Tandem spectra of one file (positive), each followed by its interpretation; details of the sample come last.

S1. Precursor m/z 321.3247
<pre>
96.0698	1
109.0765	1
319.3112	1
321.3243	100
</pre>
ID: Composition C21H41N2+; not identified further. RT = 6.3 min

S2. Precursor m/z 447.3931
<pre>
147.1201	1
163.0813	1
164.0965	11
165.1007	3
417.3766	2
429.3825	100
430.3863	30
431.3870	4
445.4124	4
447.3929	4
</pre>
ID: Best ion formula, uncertain: C28H51N2O2+. RT = 7.1 min.
Assigned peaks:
  429.3825 C28H49N2O+
  447.3929 precursor
Ranked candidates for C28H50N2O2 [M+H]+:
  xestospongin c, C1CCCC2CCCN3CCC(CCCCCCC4CCCN5CCC(CC1)OC45)OC23: 0.16
  other: 0.84

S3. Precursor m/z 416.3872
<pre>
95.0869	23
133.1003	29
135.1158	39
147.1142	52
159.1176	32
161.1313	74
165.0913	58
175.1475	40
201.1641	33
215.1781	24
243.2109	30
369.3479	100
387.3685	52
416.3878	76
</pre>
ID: Best ion formula, uncertain: C28H50NO+. RT = 6.6 min.
Assigned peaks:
  95.0869 C7H11+
  133.1003 C10H13+
  135.1158 C10H15+
  159.1176 C12H15+
  161.1313 C12H17+
  175.1475 C13H19+
  201.1641 C15H21+
  215.1781 C16H23+
  243.2109 C18H27+
  369.3479 C27H45+
  416.3878 precursor

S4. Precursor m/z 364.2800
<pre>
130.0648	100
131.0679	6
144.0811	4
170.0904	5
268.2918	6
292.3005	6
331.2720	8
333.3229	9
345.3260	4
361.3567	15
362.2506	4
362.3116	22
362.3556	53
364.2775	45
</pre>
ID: Composition C20H39NNaO3+; not identified further. This ion alone may not settle the call. RT = 6.4 min

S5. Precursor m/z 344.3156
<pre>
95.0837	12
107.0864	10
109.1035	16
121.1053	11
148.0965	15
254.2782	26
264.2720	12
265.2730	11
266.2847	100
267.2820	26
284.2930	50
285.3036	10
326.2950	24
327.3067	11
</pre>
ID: A weak lead: Cer 20:0;O2, C20H41NO3, [M+H]+. RT = 6.6 min.
Assigned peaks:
  107.0864 C8H11+
  148.0965 C6H14NO3+
  266.2847 C18H36N+
  284.2930 C18H38NO+

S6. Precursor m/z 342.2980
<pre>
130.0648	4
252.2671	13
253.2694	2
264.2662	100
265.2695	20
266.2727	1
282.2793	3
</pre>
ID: A weak lead: Cer 20:1;O2, C20H39NO3, [M+H]+. RT = 6.4 min.
Assigned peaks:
  252.2671 C17H34N+
  264.2662 C18H34N+

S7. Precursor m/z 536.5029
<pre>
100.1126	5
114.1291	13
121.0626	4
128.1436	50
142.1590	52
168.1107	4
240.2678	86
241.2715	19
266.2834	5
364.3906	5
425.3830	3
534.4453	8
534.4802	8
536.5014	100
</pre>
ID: Candidate ion formulas, none certain: C34H66NO3+, score 0.75. If right, neutral C34H65NO3, [M+H]+. Assuming C34H66NO3+: fragments: 364.3906 C25H50N+, 266.2834 C18H36N+, 240.2678 C16H34N+, 142.1590 C9H20N+, 128.1436 C8H18N+, 100.1126 C6H14N+. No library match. RT = 6.8 min

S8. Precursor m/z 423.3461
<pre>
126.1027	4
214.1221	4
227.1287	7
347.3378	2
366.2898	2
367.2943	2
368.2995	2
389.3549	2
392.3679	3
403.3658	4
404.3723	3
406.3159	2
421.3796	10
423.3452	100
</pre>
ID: No confident formula. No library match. RT = 6.3 min

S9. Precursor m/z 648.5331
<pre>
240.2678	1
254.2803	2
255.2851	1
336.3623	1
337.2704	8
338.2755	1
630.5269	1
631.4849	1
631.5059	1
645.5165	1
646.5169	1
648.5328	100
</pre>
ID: Losses from the precursor: H2O to 630.5269. Candidate ion formulas, none certain: C43H70NO3+, score 0.70. Assuming C43H70NO3+: assigned ions: 631.5059 C43H67O3+, 630.5269 C43H68NO2+, 337.2704 C21H37O3+, 336.3623 C23H46N+, 240.2678 C16H34N+. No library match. RT = 7.4 min

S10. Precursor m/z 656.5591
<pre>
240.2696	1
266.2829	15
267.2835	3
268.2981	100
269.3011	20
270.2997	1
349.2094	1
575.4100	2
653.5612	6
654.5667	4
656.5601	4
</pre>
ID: Candidate ion formulas, none certain: C42H74NO4+, score 0.35. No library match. RT = 7.2 min

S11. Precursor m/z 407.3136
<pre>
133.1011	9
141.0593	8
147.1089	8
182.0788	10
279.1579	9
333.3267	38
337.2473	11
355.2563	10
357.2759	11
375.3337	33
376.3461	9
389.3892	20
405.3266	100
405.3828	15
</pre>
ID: Composition C25H43O4+; not identified further. This scan alone may not settle the call. Some main peaks are unassigned, so the spectrum may be mixed. RT = 6.5 min

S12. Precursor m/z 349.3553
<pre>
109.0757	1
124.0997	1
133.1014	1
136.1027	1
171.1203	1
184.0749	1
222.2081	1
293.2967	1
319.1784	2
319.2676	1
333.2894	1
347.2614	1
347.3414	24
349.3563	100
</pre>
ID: Candidate ion formulas, none certain: C23H45N2+, score 0.28. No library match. RT = 6.6 min

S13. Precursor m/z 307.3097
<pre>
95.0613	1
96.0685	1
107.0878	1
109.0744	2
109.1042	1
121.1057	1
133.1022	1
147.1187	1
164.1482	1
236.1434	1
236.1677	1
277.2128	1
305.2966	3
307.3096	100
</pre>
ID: Best ion formula, uncertain: C20H39N2+. RT = 6.3 min

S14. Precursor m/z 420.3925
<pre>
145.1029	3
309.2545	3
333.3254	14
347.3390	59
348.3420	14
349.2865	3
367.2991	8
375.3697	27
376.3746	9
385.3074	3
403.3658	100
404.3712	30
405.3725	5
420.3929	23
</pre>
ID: Losses from the precursor: NH3 to 403.3658, CH3NO to 375.3697. No confident formula. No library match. RT = 6.2 min

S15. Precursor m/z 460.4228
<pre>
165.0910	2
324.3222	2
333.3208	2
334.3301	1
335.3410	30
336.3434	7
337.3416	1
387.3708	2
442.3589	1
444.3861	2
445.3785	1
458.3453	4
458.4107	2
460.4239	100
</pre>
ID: Candidate ion formulas, none certain: C29H54N3O+, score 0.67. If right, neutral C29H53N3O, [M+H]+. Assuming C29H54N3O+: fragment formulas: 387.3708 C26H47N2+, 335.3410 C22H43N2+. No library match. RT = 6.3 min

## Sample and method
Source given for the study: animalia
Acquired on: maXis
Preparation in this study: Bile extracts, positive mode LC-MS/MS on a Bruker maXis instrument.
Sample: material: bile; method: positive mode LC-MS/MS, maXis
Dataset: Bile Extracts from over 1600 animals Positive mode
Keywords: Bile Acids, Animals, Bile Salts
MassIVE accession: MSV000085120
